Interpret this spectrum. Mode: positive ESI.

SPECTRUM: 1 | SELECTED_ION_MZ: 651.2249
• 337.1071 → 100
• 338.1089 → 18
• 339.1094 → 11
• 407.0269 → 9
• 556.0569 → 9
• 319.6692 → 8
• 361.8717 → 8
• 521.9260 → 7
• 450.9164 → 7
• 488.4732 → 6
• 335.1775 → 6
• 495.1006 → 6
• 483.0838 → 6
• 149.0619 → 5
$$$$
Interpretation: Best ion formula, uncertain: C36H36NaO10+. A better scan would help confirm this. Estimated probability 0.68. tR 139 s.

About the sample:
Instrument: maXis
This injection: run type: blank
Title: CMI - UVA Fecal Metabolomics 10.11.2018
MassIVE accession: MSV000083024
